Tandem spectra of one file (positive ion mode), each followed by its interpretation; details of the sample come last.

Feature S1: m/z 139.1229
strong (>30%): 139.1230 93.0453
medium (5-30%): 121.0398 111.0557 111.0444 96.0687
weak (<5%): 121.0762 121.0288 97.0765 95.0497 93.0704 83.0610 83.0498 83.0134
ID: C8H15N2+; most likely C8H14N2 as [M+H]+. No structure assigned. Elutes at 5.1 min.

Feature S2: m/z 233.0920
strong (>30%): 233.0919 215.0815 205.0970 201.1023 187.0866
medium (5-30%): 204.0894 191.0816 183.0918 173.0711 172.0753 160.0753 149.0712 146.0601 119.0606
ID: The ion is C12H13N2O3+. (p = 0.99). Elutes at 5.2 min.
Peaks:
- 233.0919 = C12H13N2O3+ (precursor)
- 215.0815 = C12H11N2O2+
- 205.0970 = C11H13N2O2+
- 191.0816 = C10H11N2O2+
- 187.0866 = C11H11N2O+
- 173.0711 = C10H9N2O+
- 172.0753 = C11H10NO+
- 160.0753 = C10H10NO+
- 149.0712 = C8H9N2O+
- 146.0601 = C9H8NO+
- 119.0606 = C7H7N2+

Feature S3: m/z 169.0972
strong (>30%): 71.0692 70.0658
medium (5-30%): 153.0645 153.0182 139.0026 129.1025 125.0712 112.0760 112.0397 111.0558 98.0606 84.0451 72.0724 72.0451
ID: C8H13N2O2+; most likely C8H12N2O2 as [M+H]+. No structure assigned. (p = 0.80). Elutes at 5.2 min.
Possible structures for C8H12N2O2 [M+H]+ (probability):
- N-prop-2-enoylpyrrolidine-2-carboxamide, C=CC(=O)NC(=O)C1CCCN1 0.09
- Cyclo(-Ala-Pro), CC1N=C(O)C2CCCN2C1=O 0.05
- not listed 0.86
Peaks:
- 125.0712 = C6H9N2O+
- 112.0760 = C6H10NO+
- 112.0397 = C5H6NO2+
- 111.0558 = C5H7N2O+
- 98.0606 = C5H8NO+
- 84.0451 = C4H6NO+
- 72.0451 = C3H6NO+
- 70.0658 = C4H8N+

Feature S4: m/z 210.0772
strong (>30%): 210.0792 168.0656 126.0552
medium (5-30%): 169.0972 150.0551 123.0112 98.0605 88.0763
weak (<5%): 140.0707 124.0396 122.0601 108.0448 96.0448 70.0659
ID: Low-mass fragments fit 168.0656 C8H10NO3+, 140.0707 C7H10NO2+, 126.0552 C6H8NO2+, 124.0396 C6H6NO2+, 122.0601 C7H8NO+, 108.0448 C6H6NO+, 98.0605 C5H8NO+, 96.0448 C5H6NO+. Elutes at 5.2 min.

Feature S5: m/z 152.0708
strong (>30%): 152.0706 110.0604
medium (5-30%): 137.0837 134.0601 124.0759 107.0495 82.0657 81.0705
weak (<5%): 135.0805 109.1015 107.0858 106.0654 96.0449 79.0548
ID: The ion is C8H10NO2+. A better scan would help confirm this. (p = 0.92). Elutes at 5.2 min.
Peaks:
- 152.0706 = C8H10NO2+ (precursor)
- 134.0601 = C8H8NO+
- 124.0759 = C7H10NO+
- 110.0604 = C6H8NO+
- 107.0495 = C7H7O+
- 106.0654 = C7H8N+
- 96.0449 = C5H6NO+
- 82.0657 = C5H8N+
- 81.0705 = C6H9+

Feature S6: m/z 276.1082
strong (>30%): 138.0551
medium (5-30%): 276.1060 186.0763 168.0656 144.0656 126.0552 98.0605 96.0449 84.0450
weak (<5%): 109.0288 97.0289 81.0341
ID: [M+H-H2O]+ of C11H19NO8, probably N-Acetylmuramic Acid, CC(=O)NC1C(O)OC(CO)C(O)C1OC(C)C(=O)O. (p = 0.77). Elutes at 5.2 min.
Possible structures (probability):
- N-Acetylmuramic Acid, CC(=O)NC1C(O)OC(CO)C(O)C1OC(C)C(=O)O as [M+H-H2O]+ 0.77
- CC(O)=NC1C2OCC(O2)C(O)C1OC(C)C(=O)O as [M+H]+ 0.13
- not listed 0.10
Peaks:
- 276.1060 = C11H18NO7+ (precursor)
- 186.0763 = C8H12NO4+
- 168.0656 = C8H10NO3+
- 144.0656 = C6H10NO3+
- 138.0551 = C7H8NO2+
- 126.0552 = C6H8NO2+
- 109.0288 = C6H5O2+
- 98.0605 = C5H8NO+
- 96.0449 = C5H6NO+
- 84.0450 = C4H6NO+

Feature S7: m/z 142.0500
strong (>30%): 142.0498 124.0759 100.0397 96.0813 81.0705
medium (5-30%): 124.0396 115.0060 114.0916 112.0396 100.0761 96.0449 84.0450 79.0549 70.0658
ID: The ion is C6H8NO3+. Elutes at 5.3 min.

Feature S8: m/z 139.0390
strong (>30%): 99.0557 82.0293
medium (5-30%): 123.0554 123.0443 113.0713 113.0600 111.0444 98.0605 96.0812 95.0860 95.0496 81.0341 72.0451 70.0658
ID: Mass differences fit CO2 to 95.0496. Low-mass fragments fit 123.0443 C7H7O2+, 111.0444 C6H7O2+, 95.0496 C6H7O+, 82.0293 C4H4NO+. Elutes at 5.3 min.

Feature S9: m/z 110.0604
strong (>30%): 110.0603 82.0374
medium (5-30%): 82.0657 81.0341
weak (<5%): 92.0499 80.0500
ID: The ion is C6H8NO+. A better scan would help confirm this. Elutes at 5.3 min.

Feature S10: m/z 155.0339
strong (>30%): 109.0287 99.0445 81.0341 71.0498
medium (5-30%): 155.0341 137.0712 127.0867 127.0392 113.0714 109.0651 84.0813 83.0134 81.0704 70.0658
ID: Mass differences fit CO to 127.0392, CH2O2 to 109.0287, C2H2O3 to 81.0341. Low-mass fragments fit 127.0392 C6H7O3+, 109.0287 C6H5O2+, 99.0445 C5H7O2+, 83.0134 C4H3O2+, 81.0341 C5H5O+. Elutes at 5.3 min.

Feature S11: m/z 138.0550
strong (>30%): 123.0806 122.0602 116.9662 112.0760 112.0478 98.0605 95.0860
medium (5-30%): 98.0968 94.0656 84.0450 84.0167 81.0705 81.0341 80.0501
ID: Ion formula probably C7H8NO2+. Some main peaks are unassigned, so the spectrum may be mixed. Elutes at 5.4 min.

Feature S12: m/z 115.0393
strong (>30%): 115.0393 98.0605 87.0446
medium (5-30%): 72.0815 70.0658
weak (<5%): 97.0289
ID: Mass differences fit CO to 87.0446. Low-mass fragments fit 87.0446 C4H7O2+. Elutes at 5.4 min.

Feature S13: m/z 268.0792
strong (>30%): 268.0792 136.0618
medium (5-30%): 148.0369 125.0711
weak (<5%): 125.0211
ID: Low-mass fragments fit 136.0618 C5H6N5+, 125.0711 C6H9N2O+. Elutes at 5.4 min.

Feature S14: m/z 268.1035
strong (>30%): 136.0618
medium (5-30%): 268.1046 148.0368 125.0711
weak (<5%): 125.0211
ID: Ion formula probably C10H14N5O4+. A better scan would help confirm this. (p = 0.70). Elutes at 5.4 min.
Possible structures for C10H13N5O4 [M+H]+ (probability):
- Adenosine, Nc1ncnc2c1ncn2C1OC(CO)C(O)C1O 0.46
- not listed 0.54
Peaks:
- 268.1046 = C10H14N5O4+ (precursor)
- 136.0618 = C5H6N5+
- 125.0711 = C6H9N2O+

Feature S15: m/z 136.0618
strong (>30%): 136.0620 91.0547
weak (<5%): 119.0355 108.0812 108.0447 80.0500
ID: The ion is C5H6N5+. Elutes at 5.4 min.

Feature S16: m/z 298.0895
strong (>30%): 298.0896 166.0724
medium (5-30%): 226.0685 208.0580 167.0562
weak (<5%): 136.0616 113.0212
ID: The ion is C11H17NNaO7+. A better scan would help confirm this. Elutes at 5.4 min.

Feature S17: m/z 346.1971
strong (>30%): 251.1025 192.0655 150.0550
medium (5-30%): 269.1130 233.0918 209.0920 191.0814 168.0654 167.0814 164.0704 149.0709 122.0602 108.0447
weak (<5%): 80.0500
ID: Ion formula probably C15H28N3O6+. A better scan would help confirm this. (p = 0.78). Elutes at 5.4 min.
Possible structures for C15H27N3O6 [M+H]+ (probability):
- Leu-Asp-Val, CC(C)CC(N)C(=O)NC(CC(=O)O)C(=O)NC(C(=O)O)C(C)C 0.11
- Asp-Ile-Val, CCC(C)C(NC(=O)C(N)CC(=O)O)C(=O)NC(C(=O)O)C(C)C 0.04
- Ile-Asp-Val, CCC(C)C(N)C(=O)NC(CC(=O)O)C(=O)NC(C(=O)O)C(C)C 0.04
- Asp-Leu-Val, CC(C)CC(NC(=O)C(N)CC(=O)O)C(=O)NC(C(=O)O)C(C)C 0.03
- Val-Asp-Ile, CCC(C)C(NC(=O)C(CC(=O)O)NC(=O)C(N)C(C)C)C(=O)O 0.03
- not listed 0.75
Peaks:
- 269.1130 = C12H17N2O5+
- 251.1025 = C12H15N2O4+
- 233.0918 = C12H13N2O3+
- 168.0654 = C8H10NO3+
- 167.0814 = C8H11N2O2+
- 164.0704 = C9H10NO2+
- 150.0550 = C8H8NO2+
- 149.0709 = C8H9N2O+
- 122.0602 = C7H8NO+
- 108.0447 = C6H6NO+
- 80.0500 = C5H6N+

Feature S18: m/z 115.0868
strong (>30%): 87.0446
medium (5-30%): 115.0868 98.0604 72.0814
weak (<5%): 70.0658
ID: C5H11N2O+; most likely C5H10N2O as [M+H]+. No structure assigned. Some main peaks are unassigned, so the spectrum may be mixed. Elutes at 5.4 min.

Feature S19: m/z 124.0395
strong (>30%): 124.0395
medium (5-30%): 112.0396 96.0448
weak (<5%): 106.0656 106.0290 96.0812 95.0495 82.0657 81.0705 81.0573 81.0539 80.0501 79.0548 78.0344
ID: C6H6NO2+; most likely C6H5NO2 as [M+H]+. No structure assigned. (p = 0.77). Elutes at 5.5 min.
Peaks:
- 124.0395 = C6H6NO2+ (precursor)
- 106.0290 = C6H4NO+
- 96.0448 = C5H6NO+
- 80.0501 = C5H6N+
- 78.0344 = C5H4N+

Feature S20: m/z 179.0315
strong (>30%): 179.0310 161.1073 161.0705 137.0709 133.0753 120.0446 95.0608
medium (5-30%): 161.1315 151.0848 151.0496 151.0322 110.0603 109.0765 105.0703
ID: Ion formula probably C7H8NaO4+. Another ion of the same compound would help confirm this. Some main peaks are unassigned, so the spectrum may be mixed. Elutes at 5.5 min.

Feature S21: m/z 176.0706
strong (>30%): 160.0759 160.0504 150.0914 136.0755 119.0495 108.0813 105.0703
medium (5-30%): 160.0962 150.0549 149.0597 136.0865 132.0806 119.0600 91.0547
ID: The ion is C10H10NO2+. A better scan would help confirm this. Elutes at 5.5 min.

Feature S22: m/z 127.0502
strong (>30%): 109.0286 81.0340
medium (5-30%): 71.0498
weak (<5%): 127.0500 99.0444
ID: C5H7N2O2+; most likely C5H6N2O2 as [M+H]+. No structure assigned. Some main peaks are unassigned, so the spectrum may be mixed. Elutes at 5.5 min.

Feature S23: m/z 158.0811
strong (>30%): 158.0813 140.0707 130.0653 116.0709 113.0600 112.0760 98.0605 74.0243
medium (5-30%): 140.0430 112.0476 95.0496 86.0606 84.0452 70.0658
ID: The ion is C7H12NO3+. (p = 0.98). Elutes at 5.6 min.
Peaks:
- 158.0813 = C7H12NO3+ (precursor)
- 140.0707 = C7H10NO2+
- 116.0709 = C5H10NO2+
- 113.0600 = C6H9O2+
- 112.0760 = C6H10NO+
- 98.0605 = C5H8NO+
- 95.0496 = C6H7O+
- 86.0606 = C4H8NO+
- 84.0452 = C4H6NO+
- 74.0243 = C2H4NO2+
- 70.0658 = C4H8N+

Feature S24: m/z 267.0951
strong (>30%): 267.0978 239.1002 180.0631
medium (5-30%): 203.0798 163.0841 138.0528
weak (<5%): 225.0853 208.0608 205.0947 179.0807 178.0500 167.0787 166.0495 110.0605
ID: Tentative formulas, best first: C10H16N2NaO5+ (score 0.18, explains 86%). Mass differences fit CO to 239.1002, CH2O2 + H2O to 203.0798. Elutes at 5.6 min.

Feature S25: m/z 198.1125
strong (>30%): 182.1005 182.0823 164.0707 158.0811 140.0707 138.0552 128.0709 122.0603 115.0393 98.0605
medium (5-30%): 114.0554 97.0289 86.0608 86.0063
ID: C10H16NO3+; most likely C10H15NO3 as [M+H]+. No structure assigned. (p = 0.81). Elutes at 5.6 min.
Peaks:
- 182.0823 = C9H12NO3+
- 164.0707 = C9H10NO2+
- 158.0811 = C7H12NO3+
- 140.0707 = C7H10NO2+
- 138.0552 = C7H8NO2+
- 128.0709 = C6H10NO2+
- 122.0603 = C7H8NO+
- 115.0393 = C5H7O3+
- 114.0554 = C5H8NO2+
- 98.0605 = C5H8NO+
- 97.0289 = C5H5O2+
- 86.0608 = C4H8NO+

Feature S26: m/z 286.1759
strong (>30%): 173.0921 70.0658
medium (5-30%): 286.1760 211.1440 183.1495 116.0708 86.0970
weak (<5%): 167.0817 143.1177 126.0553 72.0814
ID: [M+H]+ of C13H23N3O4; a weak lead is Ile-Pro-Gly, CCC(C)C(N)C(=O)N1CCCC1C(=O)NCC(=O)O or something close to it. (p = 0.51). Elutes at 5.7 min.
Possible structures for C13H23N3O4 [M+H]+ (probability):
- Leu-Pro-Gly, CC(C)CC(N)C(=O)N1CCCC1C(=O)NCC(=O)O 0.30
- Ile-Pro-Gly, CCC(C)C(N)C(=O)N1CCCC1C(=O)NCC(=O)O 0.10
- not listed 0.60
Peaks:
- 286.1760 = C13H24N3O4+ (precursor)
- 211.1440 = C11H19N2O2+
- 183.1495 = C10H19N2O+
- 173.0921 = C7H13N2O3+
- 167.0817 = C8H11N2O2+
- 116.0708 = C5H10NO2+
- 86.0970 = C5H12N+
- 70.0658 = C4H8N+

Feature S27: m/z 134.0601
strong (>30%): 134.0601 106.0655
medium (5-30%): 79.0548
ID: [M+H]+ of C8H7NO; best candidate, uncertain: 2-Oxindole, O=C1Cc2ccccc2N1. (p = 0.52). Elutes at 5.7 min.
Possible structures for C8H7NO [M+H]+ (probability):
- 2-Oxindole, O=C1Cc2ccccc2N1 0.52
- not listed 0.48
Peaks:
- 134.0601 = C8H8NO+ (precursor)
- 106.0655 = C7H8N+
- 79.0548 = C6H7+

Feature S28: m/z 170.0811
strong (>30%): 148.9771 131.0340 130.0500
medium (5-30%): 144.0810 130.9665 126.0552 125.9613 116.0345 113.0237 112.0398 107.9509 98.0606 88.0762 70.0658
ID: C8H12NO3+; most likely C8H11NO3 as [M+H]+. No structure assigned. Some main peaks are unassigned, so the spectrum may be mixed. Elutes at 5.7 min.

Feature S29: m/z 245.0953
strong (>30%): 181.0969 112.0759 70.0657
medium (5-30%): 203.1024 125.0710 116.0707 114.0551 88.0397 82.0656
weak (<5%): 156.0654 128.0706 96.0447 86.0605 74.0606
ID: Ion formula probably C10H17N2O3S+. (p = 0.76). Elutes at 5.7 min.
Possible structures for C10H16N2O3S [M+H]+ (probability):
- Cyclo(L-Pro-OMet), C[S+]([O-])CCC1NC(=O)C2CCCN2C1=O 0.11
- not listed 0.89
Peaks:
- 181.0969 = C9H13N2O2+
- 125.0710 = C6H9N2O+
- 116.0707 = C5H10NO2+
- 114.0551 = C5H8NO2+
- 112.0759 = C6H10NO+
- 88.0397 = C3H6NO2+
- 82.0656 = C5H8N+
- 70.0657 = C4H8N+

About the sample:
Acquired on: Q Exactive
Extract: methanol
Medium: YMS
Run type: medium control
Title: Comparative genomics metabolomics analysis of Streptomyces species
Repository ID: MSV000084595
